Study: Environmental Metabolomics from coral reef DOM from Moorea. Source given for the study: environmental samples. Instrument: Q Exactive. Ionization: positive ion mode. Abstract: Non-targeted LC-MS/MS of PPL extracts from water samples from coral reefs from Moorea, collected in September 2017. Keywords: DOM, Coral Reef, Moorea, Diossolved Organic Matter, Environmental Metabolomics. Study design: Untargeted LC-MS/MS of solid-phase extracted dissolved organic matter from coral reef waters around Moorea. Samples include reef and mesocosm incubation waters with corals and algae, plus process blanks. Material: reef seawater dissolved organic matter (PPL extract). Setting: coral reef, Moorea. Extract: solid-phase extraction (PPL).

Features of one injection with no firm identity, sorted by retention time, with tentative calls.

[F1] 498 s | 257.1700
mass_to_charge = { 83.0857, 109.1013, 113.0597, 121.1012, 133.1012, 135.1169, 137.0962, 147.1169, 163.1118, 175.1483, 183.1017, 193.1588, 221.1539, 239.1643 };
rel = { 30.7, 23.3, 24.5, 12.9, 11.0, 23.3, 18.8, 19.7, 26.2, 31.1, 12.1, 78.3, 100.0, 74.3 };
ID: Small ions: 135.1169 C10H15+, 121.1012 C9H13+, 109.1013 C8H13+, 83.0857 C6H11+.

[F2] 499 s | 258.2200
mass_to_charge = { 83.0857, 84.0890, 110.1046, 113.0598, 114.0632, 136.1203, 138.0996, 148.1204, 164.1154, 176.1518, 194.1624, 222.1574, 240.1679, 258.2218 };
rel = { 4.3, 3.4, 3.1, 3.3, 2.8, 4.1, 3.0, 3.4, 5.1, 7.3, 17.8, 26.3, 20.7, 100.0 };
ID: Small ions: 83.0857 C6H11+.

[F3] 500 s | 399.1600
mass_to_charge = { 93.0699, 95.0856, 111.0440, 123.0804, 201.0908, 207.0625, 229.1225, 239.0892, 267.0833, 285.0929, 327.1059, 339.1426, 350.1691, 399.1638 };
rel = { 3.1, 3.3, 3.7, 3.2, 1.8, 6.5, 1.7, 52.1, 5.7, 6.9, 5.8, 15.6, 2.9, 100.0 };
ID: Best ion formula, uncertain: C17H28NaO9+. A better scan would help confirm this. Estimated probability 0.66.
Assigned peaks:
- m/z 399.1638 C17H28NaO9+ precursor
- m/z 339.1426 C15H24NaO7+
- m/z 267.0833 C11H16NaO6+
- m/z 239.0892 C10H16NaO5+
- m/z 207.0625 C9H12NaO4+
- m/z 123.0804 C8H11O+
- m/z 111.0440 C6H7O2+
- m/z 95.0856 C7H11+
- m/z 93.0699 C7H9+

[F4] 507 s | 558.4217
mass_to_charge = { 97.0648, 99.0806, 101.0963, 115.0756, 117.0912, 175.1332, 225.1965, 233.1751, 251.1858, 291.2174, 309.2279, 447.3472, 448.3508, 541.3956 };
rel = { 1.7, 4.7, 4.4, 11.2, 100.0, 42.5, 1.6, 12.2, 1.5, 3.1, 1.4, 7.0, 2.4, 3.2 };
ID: [M+NH4]+ of C27H56O10; best candidate, uncertain: PPG (9), CC(O)COC(C)COC(C)COC(C)COC(C)COC(C)COC(C)COC(C)COC(C)CO. Likely class: Organooxygen compounds. Estimated probability 0.67.
Assigned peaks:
- m/z 233.1751 C12H25O4+
- m/z 175.1332 C9H19O3+
- m/z 117.0912 C6H13O2+
- m/z 115.0756 C6H11O2+
- m/z 101.0963 C6H13O+
- m/z 99.0806 C6H11O+
Structure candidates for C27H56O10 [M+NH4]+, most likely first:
- PPG (9), CC(O)COC(C)COC(C)COC(C)COC(C)COC(C)COC(C)COC(C)COC(C)CO (67%)
- something else (33%)

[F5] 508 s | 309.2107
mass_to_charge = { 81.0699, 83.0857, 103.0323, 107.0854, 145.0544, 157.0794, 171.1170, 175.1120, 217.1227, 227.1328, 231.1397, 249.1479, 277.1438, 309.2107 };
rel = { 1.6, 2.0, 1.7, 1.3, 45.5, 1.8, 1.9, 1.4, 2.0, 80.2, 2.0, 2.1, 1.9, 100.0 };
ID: Best ion formula, uncertain: C16H29N4S+. Estimated probability 0.68.
Assigned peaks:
- m/z 309.2107 C16H29N4S+ precursor
- m/z 227.1328 C10H19N4S+
- m/z 145.0544 C4H9N4S+
Structure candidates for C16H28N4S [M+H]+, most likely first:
- CN(C)c1nsc(N(C2CCCCC2)C2CCCCC2)n1 (in silico) (14%)
- something else (86%)

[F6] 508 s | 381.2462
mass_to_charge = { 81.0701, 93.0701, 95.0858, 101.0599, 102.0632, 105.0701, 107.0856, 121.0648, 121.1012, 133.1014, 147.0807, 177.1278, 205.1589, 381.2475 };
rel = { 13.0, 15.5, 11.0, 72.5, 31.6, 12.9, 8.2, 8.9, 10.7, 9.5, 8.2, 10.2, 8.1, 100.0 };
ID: Best ion formula, uncertain: C18H37O8+. The call may need more than this one scan. Estimated probability 0.55.
Assigned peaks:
- m/z 381.2475 C18H37O8+ precursor
- m/z 205.1589 C14H21O+
- m/z 177.1278 C12H17O+
- m/z 147.0807 C10H11O+
- m/z 133.1014 C10H13+
- m/z 121.1012 C9H13+
- m/z 121.0648 C8H9O+
- m/z 107.0856 C8H11+
- m/z 105.0701 C8H9+
- m/z 101.0599 C5H9O2+
- m/z 95.0858 C7H11+
- m/z 93.0701 C7H9+
- m/z 81.0701 C6H9+
Structure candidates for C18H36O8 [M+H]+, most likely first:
- CC(O)COC(C)COC(C)COC(C)COC(C)COC(C)C(=O)O (in silico) (10%)
- something else (90%)

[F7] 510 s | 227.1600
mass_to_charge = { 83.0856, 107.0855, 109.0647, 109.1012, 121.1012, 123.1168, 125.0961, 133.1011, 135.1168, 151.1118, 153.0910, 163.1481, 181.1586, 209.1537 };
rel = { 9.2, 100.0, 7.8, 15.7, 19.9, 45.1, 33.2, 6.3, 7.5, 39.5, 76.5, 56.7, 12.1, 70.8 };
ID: No confident match or formula.

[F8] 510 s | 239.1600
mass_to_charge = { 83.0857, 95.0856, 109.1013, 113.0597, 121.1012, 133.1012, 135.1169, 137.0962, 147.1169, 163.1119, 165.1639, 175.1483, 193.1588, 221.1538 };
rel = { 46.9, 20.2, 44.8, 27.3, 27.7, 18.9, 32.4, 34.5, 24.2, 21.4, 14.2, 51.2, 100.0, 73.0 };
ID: Small ions: 83.0857 C6H11+.

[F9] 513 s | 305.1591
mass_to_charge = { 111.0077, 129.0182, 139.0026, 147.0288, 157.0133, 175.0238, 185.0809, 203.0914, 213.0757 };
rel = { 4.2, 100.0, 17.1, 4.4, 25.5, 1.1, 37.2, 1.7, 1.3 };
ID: [M+H]+ of C14H24O7; a weak lead is 5-butoxy-3-butoxycarbonyl-3-hydroxy-5-oxopentanoic acid, CCCCOC(=O)CC(O)(CC(=O)O)C(=O)OCCCC or something close to it. Likely class: Carboxylic acids and derivatives. Estimated probability 0.52.
Assigned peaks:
- m/z 185.0809 C9H13O4+
- m/z 157.0133 C6H5O5+
- m/z 147.0288 C5H7O5+
- m/z 129.0182 C5H5O4+
- m/z 111.0077 C5H3O3+
Structure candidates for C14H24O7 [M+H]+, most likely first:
- 5-butoxy-3-butoxycarbonyl-3-hydroxy-5-oxopentanoic acid, CCCCOC(=O)CC(O)(CC(=O)O)C(=O)OCCCC (19%)
- 1,3-Dibutyl citrate, CCCCOC(=O)CC(O)(CC(=O)OCCCC)C(=O)O (19%)
- CCCCOC(=O)CC(O)(CC(=O)OCC)C(=O)OCC (3%)
- something else (59%)

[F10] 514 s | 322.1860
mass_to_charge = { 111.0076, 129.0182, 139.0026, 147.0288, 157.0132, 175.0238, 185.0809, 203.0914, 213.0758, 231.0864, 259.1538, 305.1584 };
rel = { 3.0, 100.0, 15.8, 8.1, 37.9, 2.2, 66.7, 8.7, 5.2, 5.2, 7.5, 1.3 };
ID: [M+NH4]+ of C14H24O7; a weak lead is 1,3-Dibutyl citrate, CCCCOC(=O)CC(O)(CC(=O)OCCCC)C(=O)O or something close to it. Likely class: Carboxylic acids and derivatives. Estimated probability 0.51.
Assigned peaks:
- m/z 259.1538 C13H23O5+
- m/z 203.0914 C9H15O5+
- m/z 157.0132 C6H5O5+
- m/z 147.0288 C5H7O5+
- m/z 129.0182 C5H5O4+
Structure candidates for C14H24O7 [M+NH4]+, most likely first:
- 1,3-Dibutyl citrate, CCCCOC(=O)CC(O)(CC(=O)OCCCC)C(=O)O (28%)
- 5-butoxy-3-butoxycarbonyl-3-hydroxy-5-oxopentanoic acid, CCCCOC(=O)CC(O)(CC(=O)O)C(=O)OCCCC (9%)
- something else (63%)

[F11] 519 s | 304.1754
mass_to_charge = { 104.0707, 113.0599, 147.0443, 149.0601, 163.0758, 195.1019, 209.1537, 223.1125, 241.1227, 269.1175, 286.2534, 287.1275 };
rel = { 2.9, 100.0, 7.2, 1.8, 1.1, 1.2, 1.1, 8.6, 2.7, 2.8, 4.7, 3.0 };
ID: [M+NH4]+ of C14H22O6; best candidate, uncertain: C=C(C)C(=O)OCCOCCOCCOC(=O)C(=C)C. Estimated probability 0.69.
Assigned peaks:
- m/z 147.0443 C9H7O2+
- m/z 113.0599 C6H9O2+
Structure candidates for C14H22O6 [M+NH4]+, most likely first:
- C=C(C)C(=O)OCCOCCOCCOC(=O)C(=C)C (69%)
- something else (31%)

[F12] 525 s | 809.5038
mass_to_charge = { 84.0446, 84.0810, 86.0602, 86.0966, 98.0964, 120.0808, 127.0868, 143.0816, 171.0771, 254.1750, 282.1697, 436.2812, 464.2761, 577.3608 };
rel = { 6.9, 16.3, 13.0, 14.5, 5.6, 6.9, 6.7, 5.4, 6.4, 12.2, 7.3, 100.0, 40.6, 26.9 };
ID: Small ions: 143.0816 C6H11N2O2+, 120.0808 C8H10N+, 98.0964 C6H12N+, 86.0966 C5H12N+, 86.0602 C4H8NO+, 84.0810 C5H10N+, 84.0446 C4H6NO+.

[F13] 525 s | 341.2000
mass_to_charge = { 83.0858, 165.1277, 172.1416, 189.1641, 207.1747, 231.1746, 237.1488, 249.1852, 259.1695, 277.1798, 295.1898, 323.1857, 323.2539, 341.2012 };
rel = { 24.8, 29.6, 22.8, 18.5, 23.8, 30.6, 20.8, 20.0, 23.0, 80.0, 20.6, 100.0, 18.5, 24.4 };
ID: Small ions: 83.0858 C6H11+.

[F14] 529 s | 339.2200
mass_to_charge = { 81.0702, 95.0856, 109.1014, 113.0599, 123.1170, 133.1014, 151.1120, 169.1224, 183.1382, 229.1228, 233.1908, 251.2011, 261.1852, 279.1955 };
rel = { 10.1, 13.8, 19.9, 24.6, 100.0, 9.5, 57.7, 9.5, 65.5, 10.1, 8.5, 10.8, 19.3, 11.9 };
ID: Small ions: 133.1014 C10H13+, 123.1170 C9H15+, 109.1014 C8H13+, 95.0856 C7H11+, 81.0702 C6H9+.

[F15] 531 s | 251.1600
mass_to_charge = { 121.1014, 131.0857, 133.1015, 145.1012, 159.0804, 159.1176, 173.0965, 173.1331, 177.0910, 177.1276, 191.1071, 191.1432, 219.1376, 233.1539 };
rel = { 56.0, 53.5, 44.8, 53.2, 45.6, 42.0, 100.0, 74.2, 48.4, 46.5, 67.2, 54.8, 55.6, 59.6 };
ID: Small ions: 173.1331 C13H17+, 159.1176 C12H15+, 133.1015 C10H13+.
